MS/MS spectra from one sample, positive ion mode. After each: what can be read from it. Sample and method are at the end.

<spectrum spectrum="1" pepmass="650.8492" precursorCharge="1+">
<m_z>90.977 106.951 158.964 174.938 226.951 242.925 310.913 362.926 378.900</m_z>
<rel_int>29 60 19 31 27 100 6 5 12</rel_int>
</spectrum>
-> Reads as inorganic or metal-containing ion. (p = 0.80). Observed at 61 s.

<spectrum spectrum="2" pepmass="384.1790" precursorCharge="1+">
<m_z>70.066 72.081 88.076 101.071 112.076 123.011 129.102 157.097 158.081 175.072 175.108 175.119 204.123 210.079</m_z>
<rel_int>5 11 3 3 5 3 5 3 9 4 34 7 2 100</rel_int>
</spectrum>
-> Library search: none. Formula: undetermined. Low-mass fragments fit 158.081 C7H12NO3+, 112.076 C6H10NO+. Observed at 85 s.

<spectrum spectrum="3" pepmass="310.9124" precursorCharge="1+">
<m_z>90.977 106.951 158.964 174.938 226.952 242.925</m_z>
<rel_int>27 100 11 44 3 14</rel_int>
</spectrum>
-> Reads as inorganic or metal-containing ion. (p = 0.80). Observed at 63 s.

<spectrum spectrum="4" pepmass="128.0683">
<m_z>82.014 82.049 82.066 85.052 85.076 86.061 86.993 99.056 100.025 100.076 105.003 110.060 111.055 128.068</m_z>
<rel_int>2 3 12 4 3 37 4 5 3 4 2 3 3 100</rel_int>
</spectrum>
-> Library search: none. Formula: undetermined. Low-mass fragments fit 99.056 C4H7N2O+, 86.061 C4H8NO+. Observed at 67 s.

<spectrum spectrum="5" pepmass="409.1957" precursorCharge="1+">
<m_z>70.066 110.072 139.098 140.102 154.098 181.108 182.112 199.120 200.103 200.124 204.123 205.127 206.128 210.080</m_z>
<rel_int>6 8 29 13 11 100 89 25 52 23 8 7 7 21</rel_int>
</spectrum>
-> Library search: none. Formula: undetermined. Low-mass fragments fit 154.098 C7H12N3O+, 139.098 C6H11N4+, 110.072 C5H8N3+. Observed at 76 s.

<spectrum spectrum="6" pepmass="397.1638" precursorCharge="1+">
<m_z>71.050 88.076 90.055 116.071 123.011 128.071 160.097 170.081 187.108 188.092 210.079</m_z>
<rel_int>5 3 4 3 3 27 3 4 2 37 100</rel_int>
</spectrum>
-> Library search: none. Candidate ion formulas, none certain: C15H29N2O8S+ (score 0.66, explains 84%). Assuming C15H29N2O8S+: fragment formulas: 210.079 C7H16NO4S+, 188.092 C8H14NO4+, 170.081 C8H12NO3+, 128.071 C6H10NO2+, 90.055 C3H8NO2+, 71.050 C4H7O+. Observed at 82 s.

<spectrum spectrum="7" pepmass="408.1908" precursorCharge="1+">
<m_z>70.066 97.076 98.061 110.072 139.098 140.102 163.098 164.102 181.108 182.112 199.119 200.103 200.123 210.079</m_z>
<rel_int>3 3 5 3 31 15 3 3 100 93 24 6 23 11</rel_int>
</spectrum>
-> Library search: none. Candidate ion formulas, none certain: C15H30N5O6S+ (score 0.17, explains 82%). Low-mass fragments fit 139.098 C6H11N4+. Observed at 79 s.

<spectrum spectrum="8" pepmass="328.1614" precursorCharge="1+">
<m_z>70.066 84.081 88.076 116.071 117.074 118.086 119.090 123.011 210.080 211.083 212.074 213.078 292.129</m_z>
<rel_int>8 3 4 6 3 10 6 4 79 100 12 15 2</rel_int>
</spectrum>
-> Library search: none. Formula: undetermined. Low-mass fragments fit 118.086 C5H12NO2+, 116.071 C5H10NO2+. Observed at 76 s.

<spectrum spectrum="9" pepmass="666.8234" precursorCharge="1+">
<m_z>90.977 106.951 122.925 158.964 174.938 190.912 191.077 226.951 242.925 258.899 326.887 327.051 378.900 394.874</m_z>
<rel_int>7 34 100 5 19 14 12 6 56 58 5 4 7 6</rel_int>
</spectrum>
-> Reads as inorganic or metal-containing ion. (p = 0.80). Observed at 63 s.

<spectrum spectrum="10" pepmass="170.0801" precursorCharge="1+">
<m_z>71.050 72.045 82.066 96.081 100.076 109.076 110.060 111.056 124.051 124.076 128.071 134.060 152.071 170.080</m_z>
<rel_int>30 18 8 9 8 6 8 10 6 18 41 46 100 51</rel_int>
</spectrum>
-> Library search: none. Formula: undetermined. Mass differences fit H2O to 152.071, 2 H2O to 134.060, C2H2O to 128.071, CH2O2 to 124.076. Low-mass fragments fit 152.071 C8H10NO2+, 128.071 C6H10NO2+, 124.076 C7H10NO+, 124.051 C5H6N3O+, 111.056 C5H7N2O+, 110.060 C6H8NO+, 109.076 C6H9N2+, 100.076 C5H10NO+, 96.081 C6H10N+. Observed at 84 s.

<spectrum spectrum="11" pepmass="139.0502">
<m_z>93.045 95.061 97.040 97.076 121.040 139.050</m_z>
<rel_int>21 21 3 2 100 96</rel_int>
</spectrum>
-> [M+H]+ of C6H6N2O2, probably Urocanic acid, O=C(O)C=Cc1cnc[nH]1. (p = 0.81). Observed at 81 s.
Fragment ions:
  139.050 C6H7N2O2+ (precursor)
  121.040 C6H5N2O+ (loss of H2O)
  95.061 C5H7N2+ (loss of CO2)
  93.045 C5H5N2+ (loss of CH2O2)
Ranked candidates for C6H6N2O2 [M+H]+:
  0.81 Urocanic acid, O=C(O)C=Cc1cnc[nH]1
  0.19 not listed

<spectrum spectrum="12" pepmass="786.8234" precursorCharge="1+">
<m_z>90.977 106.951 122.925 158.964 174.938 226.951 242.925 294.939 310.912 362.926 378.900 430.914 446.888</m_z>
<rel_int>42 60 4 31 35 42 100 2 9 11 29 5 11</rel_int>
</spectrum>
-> Probably not a sample metabolite as such: salt cluster ion, C11H7O18F6Na9K+. (p = 0.91). Observed at 61 s.

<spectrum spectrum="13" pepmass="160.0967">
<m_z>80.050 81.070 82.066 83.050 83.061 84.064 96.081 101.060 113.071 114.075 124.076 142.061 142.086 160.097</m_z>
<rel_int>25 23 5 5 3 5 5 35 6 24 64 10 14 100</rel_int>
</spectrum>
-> C7H14NO3+; most likely C7H13NO3 as [M+H]+. No structure assigned. (p = 0.86). Observed at 69 s.
Fragment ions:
  160.097 C7H14NO3+ (precursor)
  142.086 C7H12NO2+ (loss of H2O)
  124.076 C7H10NO+ (loss of 2 H2O)
  101.060 C5H9O2+ (loss of C2H5NO)
  96.081 C6H10N+ (loss of CH2O2 + H2O)
  83.050 C5H7O+ (loss of C2H7NO2)
  82.066 C5H8N+ (loss of C2H6O3)
  81.070 C6H9+ (loss of CH5NO3)
  80.050 C5H6N+ (loss of C2H8O3)

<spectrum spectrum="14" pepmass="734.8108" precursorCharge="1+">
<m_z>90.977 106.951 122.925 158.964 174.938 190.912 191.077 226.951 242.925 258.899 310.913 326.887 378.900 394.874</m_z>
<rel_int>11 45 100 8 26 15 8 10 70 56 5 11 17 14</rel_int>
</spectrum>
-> Probably not a sample metabolite as such: salt cluster ion, C10O10F15Na4K2+. (p = 0.88). Observed at 64 s.

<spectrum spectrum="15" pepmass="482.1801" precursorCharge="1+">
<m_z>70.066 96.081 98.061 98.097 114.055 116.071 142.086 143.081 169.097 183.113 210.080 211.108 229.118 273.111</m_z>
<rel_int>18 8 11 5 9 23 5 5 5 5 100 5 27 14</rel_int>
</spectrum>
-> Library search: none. Formula: undetermined. Low-mass fragments fit 169.097 C8H13N2O2+, 142.086 C7H12NO2+, 116.071 C5H10NO2+, 114.055 C5H8NO2+, 98.097 C6H12N+, 98.061 C5H8NO+, 96.081 C6H10N+. Observed at 86 s.

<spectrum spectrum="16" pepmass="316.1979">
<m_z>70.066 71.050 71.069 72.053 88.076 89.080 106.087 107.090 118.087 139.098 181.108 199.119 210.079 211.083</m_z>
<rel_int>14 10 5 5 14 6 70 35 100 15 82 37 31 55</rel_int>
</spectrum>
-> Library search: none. Candidate ion formulas, none certain: C13H26N5O4+ (score 0.81, explains 53%). Top candidate: [M+H]+ of C13H25N5O4. Assuming C13H26N5O4+: assigned ions: 199.119 C8H15N4O2+, 181.108 C8H13N4O+, 139.098 C6H11N4+, 118.087 C5H12NO2+, 106.087 C4H12NO2+, 88.076 C4H10NO+, 71.050 C4H7O+, 70.066 C4H8N+. Observed at 73 s.

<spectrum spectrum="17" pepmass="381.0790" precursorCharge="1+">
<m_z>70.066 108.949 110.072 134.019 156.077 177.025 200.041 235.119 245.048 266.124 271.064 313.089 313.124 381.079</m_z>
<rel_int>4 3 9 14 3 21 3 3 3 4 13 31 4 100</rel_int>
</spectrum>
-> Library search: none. Formula: undetermined. Low-mass fragments fit 156.077 C6H10N3O2+, 110.072 C5H8N3+. Observed at 67 s.

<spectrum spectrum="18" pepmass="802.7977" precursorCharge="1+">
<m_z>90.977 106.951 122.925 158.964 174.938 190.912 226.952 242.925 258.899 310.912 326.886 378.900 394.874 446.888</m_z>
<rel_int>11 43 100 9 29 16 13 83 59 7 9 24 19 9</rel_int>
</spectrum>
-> Probably not a sample metabolite as such: salt cluster ion, C11H7O18F6Na8K2+. (p = 0.93). Observed at 66 s.

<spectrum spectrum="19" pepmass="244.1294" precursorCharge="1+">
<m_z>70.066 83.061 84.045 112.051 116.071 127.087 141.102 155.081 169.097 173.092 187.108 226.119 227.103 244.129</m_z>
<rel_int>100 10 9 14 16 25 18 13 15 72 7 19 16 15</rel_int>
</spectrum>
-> Tentatively glutaminylproline, NC(=O)CCC(N)C(=O)N1CCCC1C(=O)O or a related isomer (C10H17N3O4, [M+H]+). (p = 0.51). Observed at 73 s.
Fragment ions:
  244.129 C10H18N3O4+ (precursor)
  227.103 C10H15N2O4+ (loss of NH3)
  226.119 C10H16N3O3+ (loss of H2O)
  187.108 C8H15N2O3+ (loss of C2H3NO)
  173.092 C7H13N2O3+ (loss of C3H5NO)
  169.097 C8H13N2O2+ (loss of C2H5NO2)
  155.081 C7H11N2O2+ (loss of C3H7NO2)
  141.102 C7H13N2O+ (loss of C3H5NO3)
  127.087 C6H11N2O+ (loss of C4H7NO3)
  116.071 C5H10NO2+ (loss of C5H8N2O2)
  112.051 C4H6N3O+ (loss of C6H12O3)
  84.045 C4H6NO+ (loss of C6H12N2O3)
  83.061 C4H7N2+ (loss of C6H11NO4)
  70.066 C4H8N+ (loss of C6H10N2O4)
Ranked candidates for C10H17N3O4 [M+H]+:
  0.51 glutaminylproline, NC(=O)CCC(N)C(=O)N1CCCC1C(=O)O
  0.49 not listed

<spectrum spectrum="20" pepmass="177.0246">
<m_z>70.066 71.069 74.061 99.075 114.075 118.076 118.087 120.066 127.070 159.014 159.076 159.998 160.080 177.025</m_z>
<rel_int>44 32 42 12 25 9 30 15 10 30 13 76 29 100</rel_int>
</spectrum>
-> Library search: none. Formula: undetermined. Mass differences fit NH3 to 159.998, H2O to 159.014. Observed at 68 s.

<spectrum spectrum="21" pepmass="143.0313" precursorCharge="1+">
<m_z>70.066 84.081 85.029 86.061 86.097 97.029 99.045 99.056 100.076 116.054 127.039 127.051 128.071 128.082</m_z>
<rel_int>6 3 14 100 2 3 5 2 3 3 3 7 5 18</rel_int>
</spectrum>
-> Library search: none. Formula: undetermined. Observed at 68 s.

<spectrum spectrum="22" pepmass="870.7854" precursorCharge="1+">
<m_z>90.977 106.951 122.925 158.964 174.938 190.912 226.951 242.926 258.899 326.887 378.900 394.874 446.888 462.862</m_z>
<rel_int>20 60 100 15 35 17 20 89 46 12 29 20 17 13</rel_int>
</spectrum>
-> Probably not a sample metabolite as such: salt cluster ion, C12O12F18Na5K2+. (p = 0.83). Observed at 65 s.

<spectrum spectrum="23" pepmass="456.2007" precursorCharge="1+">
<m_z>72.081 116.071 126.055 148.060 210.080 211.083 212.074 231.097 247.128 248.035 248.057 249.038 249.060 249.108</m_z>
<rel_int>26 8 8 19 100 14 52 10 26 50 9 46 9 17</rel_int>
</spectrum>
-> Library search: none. Formula: undetermined. Low-mass fragments fit 148.060 C5H10NO4+, 126.055 C6H8NO2+, 116.071 C5H10NO2+. Observed at 89 s.

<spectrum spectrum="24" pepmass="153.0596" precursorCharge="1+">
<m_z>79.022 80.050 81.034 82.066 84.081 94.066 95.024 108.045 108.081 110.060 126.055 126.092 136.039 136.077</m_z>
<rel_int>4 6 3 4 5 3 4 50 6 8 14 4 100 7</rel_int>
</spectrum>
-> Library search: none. Formula: undetermined. Low-mass fragments fit 108.081 C7H10N+. Observed at 87 s.

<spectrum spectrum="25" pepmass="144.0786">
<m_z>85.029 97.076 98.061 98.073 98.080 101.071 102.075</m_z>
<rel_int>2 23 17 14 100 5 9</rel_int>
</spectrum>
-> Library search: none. Formula: undetermined. Mass differences fit CH2O2 to 98.073. Low-mass fragments fit 98.061 C5H8NO+, 97.076 C5H9N2+. Observed at 71 s.

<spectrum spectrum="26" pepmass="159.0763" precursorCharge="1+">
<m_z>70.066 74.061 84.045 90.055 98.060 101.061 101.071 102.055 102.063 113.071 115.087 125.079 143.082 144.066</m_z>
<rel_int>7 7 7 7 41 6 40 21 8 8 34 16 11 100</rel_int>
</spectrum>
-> Composition C6H11N2O3+; not identified further. (p = 0.98). Observed at 70 s.
Fragment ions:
  115.087 C5H11N2O+ (loss of CO2)
  113.071 C5H9N2O+ (loss of CH2O2)
  102.055 C4H8NO2+ (loss of C2H3NO)
  101.071 C4H9N2O+ (loss of C2H2O2)
  98.060 C5H8NO+ (loss of CH3NO2)
  90.055 C3H8NO2+ (loss of C3H3NO)
  84.045 C4H6NO+ (loss of C2H5NO2)
  74.061 C3H8NO+ (loss of C3H3NO2)
  70.066 C4H8N+ (loss of C2H3NO3)

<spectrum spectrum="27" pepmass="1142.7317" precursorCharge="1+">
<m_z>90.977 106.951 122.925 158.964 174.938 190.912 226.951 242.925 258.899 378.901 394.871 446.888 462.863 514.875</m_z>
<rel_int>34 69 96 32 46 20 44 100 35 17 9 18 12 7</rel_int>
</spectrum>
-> Probably not a sample metabolite as such: salt cluster ion, C16H16O32Na15K2+. (p = 0.82). Observed at 63 s.

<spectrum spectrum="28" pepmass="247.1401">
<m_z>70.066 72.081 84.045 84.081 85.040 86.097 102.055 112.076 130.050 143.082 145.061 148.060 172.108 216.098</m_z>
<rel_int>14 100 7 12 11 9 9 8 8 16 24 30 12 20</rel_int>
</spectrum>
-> C9H19N4O4+; most likely C9H18N4O4 as [M+H]+. No structure assigned. (p = 0.78). Observed at 74 s.
Fragment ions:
  216.098 C8H14N3O4+ (loss of CH5N)
  172.108 C7H14N3O2+ (loss of C2H5NO2)
  148.060 C5H10NO4+ (loss of C4H9N3)
  145.061 C5H9N2O3+ (loss of C4H10N2O)
  143.082 C6H11N2O2+ (loss of C3H8N2O2)
  130.050 C5H8NO3+ (loss of C4H11N3O)
  112.076 C6H10NO+ (loss of C3H9N3O3)
  102.055 C4H8NO2+ (loss of C5H11N3O2)
  86.097 C5H12N+ (loss of C4H7N3O4)
  85.040 C3H5N2O+ (loss of C6H14N2O3)
  84.081 C5H10N+ (loss of C4H9N3O4)
  84.045 C4H6NO+ (loss of C5H13N3O3)
  72.081 C4H10N+ (loss of C5H9N3O4)
  70.066 C4H8N+ (loss of C5H11N3O4)

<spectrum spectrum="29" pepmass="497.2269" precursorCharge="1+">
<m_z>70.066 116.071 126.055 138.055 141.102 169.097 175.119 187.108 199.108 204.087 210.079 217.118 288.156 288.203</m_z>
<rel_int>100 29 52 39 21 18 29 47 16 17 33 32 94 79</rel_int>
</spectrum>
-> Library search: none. Formula: undetermined. Low-mass fragments fit 169.097 C8H13N2O2+, 141.102 C7H13N2O+, 138.055 C7H8NO2+, 126.055 C6H8NO2+, 116.071 C5H10NO2+. Observed at 79 s.

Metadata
Species: Streptomyces clavuligerus
Strain: ATCC 27064
Genotype: wild type
Data set: Streptomyces clavuligerus Lab
MassIVE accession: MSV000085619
